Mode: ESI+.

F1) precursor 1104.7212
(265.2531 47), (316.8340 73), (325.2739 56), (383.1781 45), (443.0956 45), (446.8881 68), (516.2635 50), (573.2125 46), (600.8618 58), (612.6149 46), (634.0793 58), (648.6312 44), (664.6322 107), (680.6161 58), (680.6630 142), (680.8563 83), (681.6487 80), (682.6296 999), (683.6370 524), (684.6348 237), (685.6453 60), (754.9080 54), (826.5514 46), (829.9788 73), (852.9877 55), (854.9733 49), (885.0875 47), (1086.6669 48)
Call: Ion formula probably C54H107NO19P+. This scan alone may not settle the call. RT = 492 s

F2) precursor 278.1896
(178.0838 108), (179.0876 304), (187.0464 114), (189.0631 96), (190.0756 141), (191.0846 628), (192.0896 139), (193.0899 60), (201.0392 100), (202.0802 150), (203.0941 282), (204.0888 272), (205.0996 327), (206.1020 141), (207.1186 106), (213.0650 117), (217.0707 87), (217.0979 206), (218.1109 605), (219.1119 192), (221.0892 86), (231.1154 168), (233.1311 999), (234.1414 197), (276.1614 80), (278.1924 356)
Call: Ion formula C20H24N+; adduct and structure open. This scan alone may not settle the call. RT = 278 s

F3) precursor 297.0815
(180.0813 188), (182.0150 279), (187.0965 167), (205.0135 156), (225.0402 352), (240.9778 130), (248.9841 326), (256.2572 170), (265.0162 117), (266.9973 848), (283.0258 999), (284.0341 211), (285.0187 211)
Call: Reads as siloxane background ion. This scan alone may not settle the call. Confidence 0.93. RT = 469 s

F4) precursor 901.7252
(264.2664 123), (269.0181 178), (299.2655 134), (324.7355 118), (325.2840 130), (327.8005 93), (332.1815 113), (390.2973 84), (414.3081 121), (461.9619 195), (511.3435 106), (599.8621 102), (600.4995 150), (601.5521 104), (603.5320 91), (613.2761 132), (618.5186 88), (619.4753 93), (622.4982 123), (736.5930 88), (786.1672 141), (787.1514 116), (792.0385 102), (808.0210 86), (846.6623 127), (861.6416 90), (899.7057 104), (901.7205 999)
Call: Ion formula probably C57H98NaO6+. Much of the strong signal is not assigned to this ion. RT = 507 s

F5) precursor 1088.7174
(256.0789 85), (279.2328 136) <C18H31O2+>, (282.2724 66), (285.2433 97) <C17H33O3+>, (306.8614 74), (318.0703 83), (389.2407 75), (390.7249 90), (395.0678 90), (570.3014 69), (575.4963 91), (609.1179 87), (618.9765 130), (666.6387 999) <C42H84NO4+>, (666.7373 97), (667.6479 734), (668.6600 118), (669.6233 97), (675.0802 124), (795.4587 145), (795.6061 66), (800.3654 73), (874.6995 75) <C49H96NO11+>, (892.6715 100) <C48H94NO13+ (C6H13O5P lost)>, (904.7333 77) <C51H103NO9P+ (C3H4O9 lost)>, (935.3318 81), (1030.5531 69), (1056.6432 79)
Call: Ion formula probably C54H107NO18P+. This scan alone may not settle the call. Confidence 0.72. RT = 488 s.
Possible structures for C54H106NO18P [M+H]+ (probability): MIPC t18:0/24:0, CCCCCCCCCCCCCCCCCCCCCCC(O)C(=O)NC(COP(=O)(O)OC1C(O)C(O)C(O)C(O)C1OC1OC(CO)C(O)C(O)C1O)C(O)C(O)CCCCCCCCCCCCCC (0.13); MIPC t20:0/22:0, CCCCCCCCCCCCCCCCCCCCC(O)C(=O)NC(COP(=O)(O)OC1C(O)C(O)C(O)C(O)C1OC1OC(CO)C(O)C(O)C1O)C(O)C(O)CCCCCCCCCCCCCCCC (0.08); not listed (0.79)

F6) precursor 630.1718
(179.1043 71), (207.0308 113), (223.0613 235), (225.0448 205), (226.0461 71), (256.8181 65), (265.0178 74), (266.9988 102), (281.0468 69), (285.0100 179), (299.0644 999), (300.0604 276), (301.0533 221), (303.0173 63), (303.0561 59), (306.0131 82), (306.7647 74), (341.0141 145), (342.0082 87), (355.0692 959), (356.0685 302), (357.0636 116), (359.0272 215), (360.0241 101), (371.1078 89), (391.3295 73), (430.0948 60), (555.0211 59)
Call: Reads as siloxane background ion. Confidence 0.95. RT = 488 s

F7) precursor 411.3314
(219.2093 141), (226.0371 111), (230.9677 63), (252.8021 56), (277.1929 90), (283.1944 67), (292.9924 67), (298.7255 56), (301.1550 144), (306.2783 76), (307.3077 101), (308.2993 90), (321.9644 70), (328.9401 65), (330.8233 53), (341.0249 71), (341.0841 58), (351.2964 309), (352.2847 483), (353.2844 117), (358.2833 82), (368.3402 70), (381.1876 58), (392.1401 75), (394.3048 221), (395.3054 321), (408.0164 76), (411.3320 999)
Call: Ion formula probably C22H43N4O3+. This scan alone may not settle the call. RT = 360 s

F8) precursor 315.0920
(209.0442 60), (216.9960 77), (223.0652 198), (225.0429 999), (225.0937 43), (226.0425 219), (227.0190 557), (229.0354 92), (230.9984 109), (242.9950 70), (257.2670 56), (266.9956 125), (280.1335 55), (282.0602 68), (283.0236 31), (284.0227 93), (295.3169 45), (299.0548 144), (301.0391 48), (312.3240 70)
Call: Reads as siloxane background ion. This scan alone may not settle the call. Confidence 0.93. RT = 371 s

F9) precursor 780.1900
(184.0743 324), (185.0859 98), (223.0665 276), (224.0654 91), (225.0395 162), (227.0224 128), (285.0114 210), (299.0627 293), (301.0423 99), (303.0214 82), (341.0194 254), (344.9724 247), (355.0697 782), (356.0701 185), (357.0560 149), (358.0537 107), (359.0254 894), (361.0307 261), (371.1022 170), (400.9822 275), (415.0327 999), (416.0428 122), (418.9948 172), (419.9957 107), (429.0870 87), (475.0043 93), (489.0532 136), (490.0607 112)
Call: Reads as siloxane background ion. Confidence 0.95. RT = 526 s

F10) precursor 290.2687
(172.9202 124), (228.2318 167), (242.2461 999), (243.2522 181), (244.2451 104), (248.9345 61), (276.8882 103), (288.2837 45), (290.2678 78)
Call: Ion formula probably C16H36NO3+. This scan alone may not settle the call. RT = 323 s

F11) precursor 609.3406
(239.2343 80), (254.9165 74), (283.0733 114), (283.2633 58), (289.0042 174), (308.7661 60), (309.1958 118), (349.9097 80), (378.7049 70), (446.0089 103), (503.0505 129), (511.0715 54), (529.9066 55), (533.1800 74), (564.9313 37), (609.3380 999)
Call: Ion formula probably C34H50NaO8+. Another ion of the same compound would help confirm this. RT = 449 s

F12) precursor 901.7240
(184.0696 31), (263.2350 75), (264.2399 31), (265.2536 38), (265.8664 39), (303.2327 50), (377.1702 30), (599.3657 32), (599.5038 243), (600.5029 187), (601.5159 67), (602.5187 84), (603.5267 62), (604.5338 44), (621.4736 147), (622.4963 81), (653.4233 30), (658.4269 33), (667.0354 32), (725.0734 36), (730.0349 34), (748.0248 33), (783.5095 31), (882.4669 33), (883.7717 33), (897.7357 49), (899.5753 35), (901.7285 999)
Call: Ion formula probably C57H98NaO6+. RT = 541 s

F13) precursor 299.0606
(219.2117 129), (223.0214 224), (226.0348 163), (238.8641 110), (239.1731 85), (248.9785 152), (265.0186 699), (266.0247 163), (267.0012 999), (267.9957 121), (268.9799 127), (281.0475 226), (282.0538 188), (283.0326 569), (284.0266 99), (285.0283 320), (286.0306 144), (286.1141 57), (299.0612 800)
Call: Reads as metal adduct ion. This scan alone may not settle the call. Confidence 0.73. RT = 480 s

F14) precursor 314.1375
(184.1128 48) <C13H14N+ (C5H6O4 lost)>, (212.1054 81), (268.0965 999) <C16H14NO3+ (C2H6O lost)>, (269.1002 162), (286.1081 212) <C16H16NO4+ (C2H4 lost)>, (287.1123 29)
Call: Likely Coumarin 314, CCOC(=O)c1cc2cc3c4c(c2oc1=O)CCCN4CCC3 (C18H19NO4, [M+H]+). Confidence 0.90. RT = 335 s.
Possible structures for C18H19NO4 [M+H]+ (probability): Coumarin 314, CCOC(=O)c1cc2cc3c4c(c2oc1=O)CCCN4CCC3 (0.90); not listed (0.10)

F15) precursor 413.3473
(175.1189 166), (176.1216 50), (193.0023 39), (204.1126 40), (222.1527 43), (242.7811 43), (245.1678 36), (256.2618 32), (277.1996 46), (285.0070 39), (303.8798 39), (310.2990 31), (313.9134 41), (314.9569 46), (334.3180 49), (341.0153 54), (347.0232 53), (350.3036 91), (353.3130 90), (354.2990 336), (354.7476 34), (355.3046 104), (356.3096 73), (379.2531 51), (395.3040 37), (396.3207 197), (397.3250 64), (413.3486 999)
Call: Ion C22H45N4O3+, likely [M+H]+ of C22H44N4O3; structure open. RT = 383 s

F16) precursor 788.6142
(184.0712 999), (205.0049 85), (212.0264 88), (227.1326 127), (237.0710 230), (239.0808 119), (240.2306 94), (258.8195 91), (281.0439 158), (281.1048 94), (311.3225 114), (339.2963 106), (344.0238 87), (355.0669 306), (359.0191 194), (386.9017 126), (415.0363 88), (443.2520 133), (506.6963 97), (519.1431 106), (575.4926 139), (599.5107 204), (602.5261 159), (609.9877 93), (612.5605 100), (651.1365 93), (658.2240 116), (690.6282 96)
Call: Ion formula probably C44H87NO8P+. RT = 535 s

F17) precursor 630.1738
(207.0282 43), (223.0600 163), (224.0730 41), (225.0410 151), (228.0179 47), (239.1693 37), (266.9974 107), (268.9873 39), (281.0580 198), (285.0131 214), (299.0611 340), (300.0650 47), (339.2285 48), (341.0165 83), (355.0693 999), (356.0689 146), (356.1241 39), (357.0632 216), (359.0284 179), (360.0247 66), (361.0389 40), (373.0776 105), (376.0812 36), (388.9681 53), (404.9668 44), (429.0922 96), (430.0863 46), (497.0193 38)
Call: Reads as siloxane background ion. Confidence 0.95. RT = 492 s

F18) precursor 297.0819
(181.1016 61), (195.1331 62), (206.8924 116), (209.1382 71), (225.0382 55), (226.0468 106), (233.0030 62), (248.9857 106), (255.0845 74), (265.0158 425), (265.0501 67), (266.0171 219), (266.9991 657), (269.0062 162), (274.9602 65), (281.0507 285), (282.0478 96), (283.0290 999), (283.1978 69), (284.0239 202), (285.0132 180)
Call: Reads as siloxane background ion. Confidence 0.95. RT = 422 s

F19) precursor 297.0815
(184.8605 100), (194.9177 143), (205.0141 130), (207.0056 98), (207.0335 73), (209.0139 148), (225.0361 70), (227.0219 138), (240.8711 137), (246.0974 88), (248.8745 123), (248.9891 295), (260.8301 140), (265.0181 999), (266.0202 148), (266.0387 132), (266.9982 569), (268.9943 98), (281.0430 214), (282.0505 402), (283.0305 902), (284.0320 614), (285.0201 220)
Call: Reads as siloxane background ion. This scan alone may not settle the call. Confidence 0.93. RT = 369 s

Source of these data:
Instrument: maXis
Run type: blank
Method: C18 reversed phase, ESI, maXis Q-TOF
Title: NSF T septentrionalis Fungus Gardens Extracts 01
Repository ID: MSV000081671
